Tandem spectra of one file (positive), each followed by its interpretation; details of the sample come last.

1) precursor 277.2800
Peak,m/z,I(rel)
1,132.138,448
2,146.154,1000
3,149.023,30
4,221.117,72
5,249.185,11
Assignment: Unassigned. Retention time: 2999 s.

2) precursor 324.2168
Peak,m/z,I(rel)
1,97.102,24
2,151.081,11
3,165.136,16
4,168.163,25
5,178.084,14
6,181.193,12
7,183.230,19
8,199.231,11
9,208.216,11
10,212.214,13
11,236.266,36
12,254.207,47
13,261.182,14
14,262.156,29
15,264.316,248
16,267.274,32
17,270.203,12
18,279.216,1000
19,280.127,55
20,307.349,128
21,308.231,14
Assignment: Best ion formula, uncertain: C18H30NO4+. A better scan would help confirm this. Some main peaks are unassigned, so the spectrum may be mixed. Retention time: 3059 s.

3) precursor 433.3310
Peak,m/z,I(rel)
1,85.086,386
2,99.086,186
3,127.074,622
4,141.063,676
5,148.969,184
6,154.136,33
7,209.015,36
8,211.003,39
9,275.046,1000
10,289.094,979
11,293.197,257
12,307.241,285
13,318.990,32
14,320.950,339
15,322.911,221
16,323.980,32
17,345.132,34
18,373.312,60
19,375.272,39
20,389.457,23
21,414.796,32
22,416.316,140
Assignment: Best ion formula, uncertain: C27H45O4+. Some main peaks are unassigned, so the spectrum may be mixed. Retention time: 3097 s.

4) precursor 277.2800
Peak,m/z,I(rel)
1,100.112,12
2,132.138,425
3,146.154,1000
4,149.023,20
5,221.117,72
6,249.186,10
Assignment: Not annotated. Retention time: 3082 s.

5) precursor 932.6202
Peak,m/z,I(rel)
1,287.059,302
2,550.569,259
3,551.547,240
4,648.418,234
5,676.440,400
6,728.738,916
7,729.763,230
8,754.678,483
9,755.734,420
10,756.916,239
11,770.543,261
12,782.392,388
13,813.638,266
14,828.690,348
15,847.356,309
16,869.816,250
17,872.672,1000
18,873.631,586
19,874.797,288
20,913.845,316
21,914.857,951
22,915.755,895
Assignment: Best ion formula, uncertain: C49H91NO13P+. Some main peaks are unassigned, so the spectrum may be mixed. Retention time: 3132 s.

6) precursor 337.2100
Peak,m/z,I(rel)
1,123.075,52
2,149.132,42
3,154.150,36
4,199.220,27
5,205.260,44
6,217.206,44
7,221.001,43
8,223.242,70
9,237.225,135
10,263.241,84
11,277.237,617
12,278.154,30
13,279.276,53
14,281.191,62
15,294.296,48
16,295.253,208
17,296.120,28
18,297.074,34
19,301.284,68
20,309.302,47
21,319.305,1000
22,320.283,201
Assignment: Best ion formula, uncertain: C16H30N2NaO4+. The call may need more than this one scan. Some main peaks are unassigned, so the spectrum may be mixed. Retention time: 3115 s.

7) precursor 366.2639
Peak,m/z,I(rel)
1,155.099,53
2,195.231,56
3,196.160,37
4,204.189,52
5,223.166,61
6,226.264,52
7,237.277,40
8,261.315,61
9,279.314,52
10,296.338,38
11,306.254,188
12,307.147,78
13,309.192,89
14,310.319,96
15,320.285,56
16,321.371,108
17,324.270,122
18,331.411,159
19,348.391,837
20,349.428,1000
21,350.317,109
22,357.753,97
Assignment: Best ion formula, uncertain: C21H36NO4+. Some main peaks are unassigned, so the spectrum may be mixed. Retention time: 3053 s.

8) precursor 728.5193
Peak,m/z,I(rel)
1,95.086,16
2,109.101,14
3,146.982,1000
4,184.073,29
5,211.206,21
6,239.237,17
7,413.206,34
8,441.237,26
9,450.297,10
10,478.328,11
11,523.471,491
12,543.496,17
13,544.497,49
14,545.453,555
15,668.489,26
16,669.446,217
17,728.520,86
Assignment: Neutral losses: C3H9N to 669.446. Likely formula C38H76NO8P ([M+Na]+, ion C38H76NNaO8P+). (p = 0.90). Retention time: 3075 s.

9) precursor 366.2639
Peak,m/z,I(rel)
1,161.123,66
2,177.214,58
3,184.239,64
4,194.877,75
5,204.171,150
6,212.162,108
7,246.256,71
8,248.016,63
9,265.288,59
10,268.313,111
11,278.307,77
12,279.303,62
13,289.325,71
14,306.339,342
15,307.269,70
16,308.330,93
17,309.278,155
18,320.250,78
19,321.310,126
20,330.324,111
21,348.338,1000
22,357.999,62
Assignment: Best ion formula, uncertain: C21H36NO4+. Retention time: 3113 s.

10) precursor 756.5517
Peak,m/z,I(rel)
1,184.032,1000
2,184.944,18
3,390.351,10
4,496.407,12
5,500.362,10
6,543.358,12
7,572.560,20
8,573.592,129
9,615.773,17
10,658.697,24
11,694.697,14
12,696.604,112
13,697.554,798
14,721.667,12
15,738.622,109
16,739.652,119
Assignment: Tentative formulas, best first: C40H80NNaO8P+ (score 0.27, explains 61%). Retention time: 3107 s.

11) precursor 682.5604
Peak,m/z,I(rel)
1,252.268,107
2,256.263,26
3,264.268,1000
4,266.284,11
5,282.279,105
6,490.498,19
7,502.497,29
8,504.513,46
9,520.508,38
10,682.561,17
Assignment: Likely the lipid HexCer 34:1;O2 (C40H77NO8, [M+H-H2O]+). (p = 0.81). Retention time: 3121 s.

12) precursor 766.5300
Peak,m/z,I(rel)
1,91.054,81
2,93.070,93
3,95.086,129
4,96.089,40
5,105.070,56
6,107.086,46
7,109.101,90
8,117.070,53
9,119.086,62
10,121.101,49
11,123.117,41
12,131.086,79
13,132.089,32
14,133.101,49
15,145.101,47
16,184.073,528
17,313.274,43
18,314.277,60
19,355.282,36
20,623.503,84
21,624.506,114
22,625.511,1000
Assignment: Neutral losses: C2H8NO4P to 625.511. By mass alone: 131.086 C10H11+, 119.086 C9H11+, 117.070 C9H9+, 109.101 C8H13+, 105.070 C8H9+, 95.086 C7H11+, 93.070 C7H9+, 91.054 C7H7+. Retention time: 3141 s.

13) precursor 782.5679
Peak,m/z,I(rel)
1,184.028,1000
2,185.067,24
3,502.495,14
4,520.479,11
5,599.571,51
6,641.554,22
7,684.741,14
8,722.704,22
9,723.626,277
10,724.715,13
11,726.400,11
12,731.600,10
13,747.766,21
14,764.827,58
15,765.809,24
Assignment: Best ion formula, uncertain: C44H81NO8P+. (p = 0.60). Retention time: 3100 s.

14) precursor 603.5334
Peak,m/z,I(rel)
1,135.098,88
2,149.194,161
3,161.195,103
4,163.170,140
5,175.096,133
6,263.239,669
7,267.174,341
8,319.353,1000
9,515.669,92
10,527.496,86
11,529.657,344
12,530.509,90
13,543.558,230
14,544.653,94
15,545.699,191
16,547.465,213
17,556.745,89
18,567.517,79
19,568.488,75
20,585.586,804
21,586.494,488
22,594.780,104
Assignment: Best ion formula, uncertain: C39H71O4+. Retention time: 3045 s.

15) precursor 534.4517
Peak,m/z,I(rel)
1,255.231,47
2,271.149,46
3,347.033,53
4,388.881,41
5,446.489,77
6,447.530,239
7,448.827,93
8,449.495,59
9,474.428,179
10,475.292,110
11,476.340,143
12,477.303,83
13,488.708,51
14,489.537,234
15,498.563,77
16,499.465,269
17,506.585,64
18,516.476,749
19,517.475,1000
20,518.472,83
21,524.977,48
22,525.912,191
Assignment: Best ion formula, uncertain: C33H60NO4+. Some main peaks are unassigned, so the spectrum may be mixed. Retention time: 3103 s.

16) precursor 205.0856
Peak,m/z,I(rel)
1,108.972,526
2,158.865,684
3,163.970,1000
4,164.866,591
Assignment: Best ion formula, uncertain: C12H13O3+. Retention time: 3085 s.

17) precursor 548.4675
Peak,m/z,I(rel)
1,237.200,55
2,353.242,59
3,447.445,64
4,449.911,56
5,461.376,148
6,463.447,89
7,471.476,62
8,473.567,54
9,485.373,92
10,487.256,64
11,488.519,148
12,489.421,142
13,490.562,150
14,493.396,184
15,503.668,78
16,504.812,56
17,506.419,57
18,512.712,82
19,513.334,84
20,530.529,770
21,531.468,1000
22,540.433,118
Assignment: Best ion formula, uncertain: C34H62NO4+. Retention time: 3131 s.

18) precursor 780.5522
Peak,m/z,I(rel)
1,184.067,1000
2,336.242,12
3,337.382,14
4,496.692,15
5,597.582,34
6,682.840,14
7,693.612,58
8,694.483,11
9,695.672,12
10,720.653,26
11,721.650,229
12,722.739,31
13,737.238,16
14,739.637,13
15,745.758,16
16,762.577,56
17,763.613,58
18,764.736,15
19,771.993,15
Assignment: Best ion formula, uncertain: C44H79NO8P+. Some main peaks are unassigned, so the spectrum may be mixed. Retention time: 3008 s.

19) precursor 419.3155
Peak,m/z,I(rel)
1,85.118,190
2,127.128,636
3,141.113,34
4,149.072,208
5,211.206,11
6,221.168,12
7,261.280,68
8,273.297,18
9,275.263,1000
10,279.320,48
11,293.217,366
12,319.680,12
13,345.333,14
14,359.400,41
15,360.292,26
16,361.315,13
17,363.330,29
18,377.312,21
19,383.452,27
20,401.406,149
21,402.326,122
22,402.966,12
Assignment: Ion formula C26H43O4+; adduct and structure open. A better scan would help confirm this. Some main peaks are unassigned, so the spectrum may be mixed. Retention time: 3052 s.

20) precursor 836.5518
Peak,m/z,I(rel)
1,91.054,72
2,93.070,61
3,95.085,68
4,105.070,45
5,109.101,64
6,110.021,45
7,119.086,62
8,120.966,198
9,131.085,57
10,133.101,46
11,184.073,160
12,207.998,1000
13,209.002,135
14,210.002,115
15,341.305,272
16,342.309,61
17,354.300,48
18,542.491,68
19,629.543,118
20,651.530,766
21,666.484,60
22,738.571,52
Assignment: By mass alone: 131.085 C10H11+, 119.086 C9H11+, 109.101 C8H13+, 95.085 C7H11+, 93.070 C7H9+, 91.054 C7H7+. Retention time: 3032 s.

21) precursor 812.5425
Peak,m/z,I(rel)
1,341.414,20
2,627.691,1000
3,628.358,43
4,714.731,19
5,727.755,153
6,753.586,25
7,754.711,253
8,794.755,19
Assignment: Best ion formula, uncertain: C44H79NO10P+. Some main peaks are unassigned, so the spectrum may be mixed. Retention time: 3138 s.

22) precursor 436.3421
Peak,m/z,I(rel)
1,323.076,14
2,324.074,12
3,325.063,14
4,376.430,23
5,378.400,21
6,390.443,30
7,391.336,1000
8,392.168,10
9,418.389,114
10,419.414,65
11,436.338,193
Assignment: Best ion formula, uncertain: C26H46NO4+. A better scan would help confirm this. Some main peaks are unassigned, so the spectrum may be mixed. Retention time: 3079 s.

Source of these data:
Species: Mus musculus; MERS coronavirus
Instrument: LTQ Orbitrap Velos
Dose: 5x10^4 pfu
Time: day 7
Method: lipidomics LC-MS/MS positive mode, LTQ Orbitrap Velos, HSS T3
Strain: C57BL/6J-hDPP4
Material: lung
Treatment: icMERS-CoV MA1 infection, 5x10^4 pfu
Dataset: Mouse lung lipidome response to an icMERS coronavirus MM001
